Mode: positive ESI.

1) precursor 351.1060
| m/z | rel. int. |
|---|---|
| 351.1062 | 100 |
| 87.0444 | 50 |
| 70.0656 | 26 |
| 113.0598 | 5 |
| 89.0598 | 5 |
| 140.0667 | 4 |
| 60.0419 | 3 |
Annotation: Small ions: 113.0598 C6H9O2+, 89.0598 C4H9O2+, 87.0444 C4H7O2+, 70.0656 C4H8N+. No formula scored well. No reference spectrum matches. RT 138 s.

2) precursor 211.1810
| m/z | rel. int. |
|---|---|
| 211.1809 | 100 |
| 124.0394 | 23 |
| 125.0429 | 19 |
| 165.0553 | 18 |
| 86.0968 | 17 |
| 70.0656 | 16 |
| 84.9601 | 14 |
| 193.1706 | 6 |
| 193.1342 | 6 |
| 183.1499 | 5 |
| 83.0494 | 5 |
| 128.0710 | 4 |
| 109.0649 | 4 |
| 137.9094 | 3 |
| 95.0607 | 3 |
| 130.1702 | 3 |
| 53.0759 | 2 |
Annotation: Best ion formula, uncertain: C12H23N2O+. This scan alone may not settle the call. RT 151 s.

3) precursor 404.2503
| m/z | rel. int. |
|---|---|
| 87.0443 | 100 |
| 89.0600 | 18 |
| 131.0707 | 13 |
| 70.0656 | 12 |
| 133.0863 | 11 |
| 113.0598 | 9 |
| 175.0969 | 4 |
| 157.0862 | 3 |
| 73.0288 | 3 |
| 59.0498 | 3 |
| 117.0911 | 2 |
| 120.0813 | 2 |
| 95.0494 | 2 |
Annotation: Small ions: 133.0863 C6H13O3+, 131.0707 C6H11O3+, 113.0598 C6H9O2+, 89.0600 C4H9O2+, 87.0443 C4H7O2+, 70.0656 C4H8N+. No formula scored well. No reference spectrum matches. RT 139 s.

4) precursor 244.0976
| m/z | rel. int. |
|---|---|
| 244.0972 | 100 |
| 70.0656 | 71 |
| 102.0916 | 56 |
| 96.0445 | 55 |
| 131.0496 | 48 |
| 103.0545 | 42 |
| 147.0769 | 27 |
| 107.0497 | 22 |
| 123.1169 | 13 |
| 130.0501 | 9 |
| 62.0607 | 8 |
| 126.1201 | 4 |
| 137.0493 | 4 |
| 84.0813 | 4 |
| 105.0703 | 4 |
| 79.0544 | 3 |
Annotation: Best ion formula, uncertain: C14H14NO3+. (p = 0.84). RT 133 s.
Possible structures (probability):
30% 2-(3-hydroxypyridin-1-ium-1-yl)-3-phenylpropanoate, O=C(O)C(Cc1ccccc1)[n+]1cccc(O)c1 as [M]+
4% 3-phenyl-2-pyridin-2-yloxypropanoic acid, O=C(O)C(Cc1ccccc1)Oc1ccccn1 as [M+H]+
66% something else
Peak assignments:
62.0607 C2H8NO+
70.0656 C4H8N+
79.0544 C6H7+
96.0445 C5H6NO+
103.0545 C8H7+
105.0703 C8H9+
107.0497 C7H7O+
130.0501 C5H8NO3+
131.0496 C9H7O+
244.0972 C14H14NO3+ precursor

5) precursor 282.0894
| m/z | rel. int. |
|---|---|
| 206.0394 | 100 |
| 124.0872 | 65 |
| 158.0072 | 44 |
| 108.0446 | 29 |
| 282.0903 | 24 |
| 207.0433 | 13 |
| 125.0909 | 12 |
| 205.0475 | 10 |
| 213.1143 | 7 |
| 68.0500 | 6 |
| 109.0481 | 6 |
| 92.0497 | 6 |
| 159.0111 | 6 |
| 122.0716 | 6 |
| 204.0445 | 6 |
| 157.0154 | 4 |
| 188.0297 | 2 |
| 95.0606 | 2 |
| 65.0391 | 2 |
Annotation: Best ion formula, uncertain: C15H17KNO2+. This ion alone may not settle the call. RT 144 s.

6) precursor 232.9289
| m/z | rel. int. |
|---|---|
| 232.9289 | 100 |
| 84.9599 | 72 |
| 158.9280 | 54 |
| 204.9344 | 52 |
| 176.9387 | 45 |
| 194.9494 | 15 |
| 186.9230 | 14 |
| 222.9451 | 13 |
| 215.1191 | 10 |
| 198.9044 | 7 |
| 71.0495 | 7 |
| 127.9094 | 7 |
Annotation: Reads as inorganic or metal-containing ion. (p = 0.80). RT 134 s.

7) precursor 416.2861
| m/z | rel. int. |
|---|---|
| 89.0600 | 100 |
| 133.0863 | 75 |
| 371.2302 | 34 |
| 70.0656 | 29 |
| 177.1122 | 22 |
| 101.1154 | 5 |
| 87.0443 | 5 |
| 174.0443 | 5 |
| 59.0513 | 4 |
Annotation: Best ion formula, uncertain: C18H42NO9+. Likely class: Organooxygen compounds. (p = 0.84). RT 149 s.
Peak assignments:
87.0443 C4H7O2+
89.0600 C4H9O2+
133.0863 C6H13O3+
177.1122 C8H17O4+

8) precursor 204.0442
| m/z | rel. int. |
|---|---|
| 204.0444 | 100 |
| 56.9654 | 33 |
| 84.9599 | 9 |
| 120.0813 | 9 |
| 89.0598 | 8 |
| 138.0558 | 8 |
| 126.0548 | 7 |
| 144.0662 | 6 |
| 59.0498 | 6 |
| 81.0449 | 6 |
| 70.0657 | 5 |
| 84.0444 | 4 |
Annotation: Best ion formula, uncertain: C6H10N3O3S+. This ion alone may not settle the call. RT 145 s.

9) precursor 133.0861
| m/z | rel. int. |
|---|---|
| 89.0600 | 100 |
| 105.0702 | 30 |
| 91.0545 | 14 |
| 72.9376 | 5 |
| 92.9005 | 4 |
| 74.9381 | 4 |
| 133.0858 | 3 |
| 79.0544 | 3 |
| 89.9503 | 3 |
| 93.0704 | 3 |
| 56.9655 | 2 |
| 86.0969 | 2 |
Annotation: Ion formula C6H13O3+; adduct and structure open. (p = 0.99). RT 149 s.
Possible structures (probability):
30% Triethylene glycol, OCCOCCOCCO as [M+H-H2O]+
11% Paraldehyde, CC1OC(C)OC(C)O1 as [M+H]+
7% 9-Crown-3, C1COCCOCCO1 as [M+H]+
52% something else
Peak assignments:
89.0600 C4H9O2+ (C2H4O lost)
133.0858 C6H13O3+ precursor

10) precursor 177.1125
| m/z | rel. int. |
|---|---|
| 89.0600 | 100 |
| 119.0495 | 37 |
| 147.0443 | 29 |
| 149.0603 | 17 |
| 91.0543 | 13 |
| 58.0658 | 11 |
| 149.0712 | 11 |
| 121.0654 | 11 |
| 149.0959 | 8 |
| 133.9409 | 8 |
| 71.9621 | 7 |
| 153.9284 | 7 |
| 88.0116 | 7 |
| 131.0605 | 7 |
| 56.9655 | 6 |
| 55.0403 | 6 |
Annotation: Ion formula C8H17O4+; adduct and structure open. RT 136 s.

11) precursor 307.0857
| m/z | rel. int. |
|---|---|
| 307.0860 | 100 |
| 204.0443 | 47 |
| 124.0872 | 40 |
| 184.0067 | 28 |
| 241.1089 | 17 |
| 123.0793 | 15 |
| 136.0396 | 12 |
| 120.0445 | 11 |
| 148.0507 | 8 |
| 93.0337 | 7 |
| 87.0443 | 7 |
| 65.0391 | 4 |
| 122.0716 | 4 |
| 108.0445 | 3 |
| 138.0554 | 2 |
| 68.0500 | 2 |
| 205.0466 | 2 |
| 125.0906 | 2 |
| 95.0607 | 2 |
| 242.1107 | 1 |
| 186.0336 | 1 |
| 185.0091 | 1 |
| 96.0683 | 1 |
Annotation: [M+H]+ of C13H14N4O3S, probably Cc1cc(C)nc(NS(=O)(=O)c2ccc(NC=O)cc2)n1. Likely class: Benzene and substituted derivatives. (p = 0.73). RT 142 s.
Possible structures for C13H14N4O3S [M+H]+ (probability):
73% Cc1cc(C)nc(NS(=O)(=O)c2ccc(NC=O)cc2)n1
27% something else
Peak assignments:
65.0391 C5H5+
68.0500 C4H6N+
87.0443 C4H7O2+
93.0337 C6H5O+
108.0445 C6H6NO+
120.0445 C7H6NO+ from *c1ccc(NC=O)cc1
122.0716 C6H8N3+ from *Nc1nc(C)cc(C)n1
123.0793 C6H9N3+•
124.0872 C6H10N3+ from *Nc1nc(C)cc(C)n1
136.0396 C7H6NO2+
138.0554 C7H8NO2+
148.0507 C7H6N3O+
184.0067 C7H6NO3S+ from *S(=O)(=O)c1ccc(NC=O)cc1
204.0443 C6H10N3O3S+
241.1089 C13H13N4O+ (H2O2S lost)
307.0860 C13H15N4O3S+ precursor

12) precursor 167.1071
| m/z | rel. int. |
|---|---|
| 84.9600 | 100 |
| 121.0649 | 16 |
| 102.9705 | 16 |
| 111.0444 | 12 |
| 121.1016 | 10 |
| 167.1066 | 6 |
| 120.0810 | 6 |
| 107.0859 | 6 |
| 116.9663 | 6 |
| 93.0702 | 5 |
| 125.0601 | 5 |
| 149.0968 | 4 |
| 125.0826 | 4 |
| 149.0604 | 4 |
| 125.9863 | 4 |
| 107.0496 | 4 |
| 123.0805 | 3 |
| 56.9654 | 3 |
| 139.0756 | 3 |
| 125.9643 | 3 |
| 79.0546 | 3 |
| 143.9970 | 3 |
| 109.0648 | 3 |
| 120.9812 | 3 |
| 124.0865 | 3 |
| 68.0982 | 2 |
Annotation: Ion C10H15O2+, likely [M+H]+ of C10H14O2; structure open. Some main peaks are unassigned, so the spectrum may be mixed. RT 151 s.

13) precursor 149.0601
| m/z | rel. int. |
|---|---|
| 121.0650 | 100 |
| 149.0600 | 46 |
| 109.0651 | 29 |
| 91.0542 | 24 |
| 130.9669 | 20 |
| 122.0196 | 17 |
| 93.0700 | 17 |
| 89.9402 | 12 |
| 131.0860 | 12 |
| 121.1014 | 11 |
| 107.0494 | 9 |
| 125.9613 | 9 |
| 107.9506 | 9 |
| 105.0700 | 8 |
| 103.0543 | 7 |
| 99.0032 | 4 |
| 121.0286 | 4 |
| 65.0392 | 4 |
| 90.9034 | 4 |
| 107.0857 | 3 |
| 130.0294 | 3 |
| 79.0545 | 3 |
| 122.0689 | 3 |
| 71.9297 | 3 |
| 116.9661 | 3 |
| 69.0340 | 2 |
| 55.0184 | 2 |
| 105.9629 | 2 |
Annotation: Ion C9H9O2+, likely [M+H]+ of C9H8O2; structure open. (p = 0.83). RT 148 s.
Peak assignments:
91.0542 C7H7+ (C2H2O2 lost)
93.0700 C7H9+ (C2O2 lost)
103.0543 C8H7+ (CH2O2 lost)
105.0700 C8H9+ (CO2 lost)
107.0494 C7H7O+ (C2H2O lost)
121.0650 C8H9O+ (CO lost)
149.0600 C9H9O2+ precursor

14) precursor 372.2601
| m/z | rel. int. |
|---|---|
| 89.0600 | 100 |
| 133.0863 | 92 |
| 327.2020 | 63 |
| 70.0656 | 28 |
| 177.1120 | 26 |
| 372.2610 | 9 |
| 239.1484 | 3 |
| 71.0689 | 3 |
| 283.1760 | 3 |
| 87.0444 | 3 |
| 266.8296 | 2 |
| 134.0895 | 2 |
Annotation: Best ion formula, uncertain: C16H38NO8+. (p = 0.87). RT 136 s.
Peak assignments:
89.0600 C4H9O2+
133.0863 C6H13O3+
177.1120 C8H17O4+
327.2020 C14H31O8+ (C2H7N lost)
372.2610 C16H38NO8+ precursor

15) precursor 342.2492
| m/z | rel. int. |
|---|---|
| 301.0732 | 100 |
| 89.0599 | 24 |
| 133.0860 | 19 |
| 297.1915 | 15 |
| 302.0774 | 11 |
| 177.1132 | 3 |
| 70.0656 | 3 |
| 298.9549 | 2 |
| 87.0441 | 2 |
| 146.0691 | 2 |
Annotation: Best ion formula, uncertain: C15H36NO7+. Some main peaks are unassigned, so the spectrum may be mixed. RT 142 s.

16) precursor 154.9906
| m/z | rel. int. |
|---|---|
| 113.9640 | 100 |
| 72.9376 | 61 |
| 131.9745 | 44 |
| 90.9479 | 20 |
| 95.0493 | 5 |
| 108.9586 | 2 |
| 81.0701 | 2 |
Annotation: Reads as inorganic or metal-containing ion. (p = 0.80). RT 151 s.

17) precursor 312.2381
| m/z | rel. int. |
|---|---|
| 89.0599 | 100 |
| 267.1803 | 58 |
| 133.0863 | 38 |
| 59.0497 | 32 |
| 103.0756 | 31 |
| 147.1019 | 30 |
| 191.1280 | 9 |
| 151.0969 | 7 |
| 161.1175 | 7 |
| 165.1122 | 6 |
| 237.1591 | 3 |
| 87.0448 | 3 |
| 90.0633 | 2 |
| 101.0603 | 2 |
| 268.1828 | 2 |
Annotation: Ion C14H34NO6+, likely [M+NH4]+ of C14H30O6; structure open. This scan alone may not settle the call. (p = 0.77). RT 146 s.
Peak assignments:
59.0497 C3H7O+
89.0599 C4H9O2+
103.0756 C5H11O2+
133.0863 C6H13O3+
147.1019 C7H15O3+
151.0969 C6H15O4+
161.1175 C8H17O3+
165.1122 C7H17O4+
267.1803 C12H27O6+ (C2H7N lost)

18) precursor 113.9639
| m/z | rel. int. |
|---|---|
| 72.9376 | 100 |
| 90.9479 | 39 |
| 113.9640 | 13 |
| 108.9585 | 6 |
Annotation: Probably not a sample metabolite as such: iron adduct ion, FeC2H4NO+. (p = 0.97). RT 146 s.

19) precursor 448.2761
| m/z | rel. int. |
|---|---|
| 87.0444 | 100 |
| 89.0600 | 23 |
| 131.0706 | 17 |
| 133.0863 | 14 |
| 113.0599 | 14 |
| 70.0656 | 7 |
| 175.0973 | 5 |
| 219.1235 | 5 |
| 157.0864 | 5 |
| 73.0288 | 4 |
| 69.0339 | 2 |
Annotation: Best ion formula, uncertain: C18H42NO11+. (p = 0.66). RT 150 s.
Peak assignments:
73.0288 C3H5O2+
87.0444 C4H7O2+
89.0600 C4H9O2+
113.0599 C6H9O2+
131.0706 C6H11O3+
133.0863 C6H13O3+
157.0864 C8H13O3+
175.0973 C8H15O4+
219.1235 C10H19O5+

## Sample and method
Species: Homo sapiens
Mass spectrometer: Q Exactive
Preparation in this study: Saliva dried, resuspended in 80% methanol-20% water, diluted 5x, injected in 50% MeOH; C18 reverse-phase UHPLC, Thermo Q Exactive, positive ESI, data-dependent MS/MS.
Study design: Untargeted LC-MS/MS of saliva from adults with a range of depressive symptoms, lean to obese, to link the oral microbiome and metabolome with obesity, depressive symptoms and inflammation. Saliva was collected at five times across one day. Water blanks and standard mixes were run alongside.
This injection: material: saliva; extract: 80% methanol; time: 10:00 h
Project: SEED - Saliva Dataset
Repository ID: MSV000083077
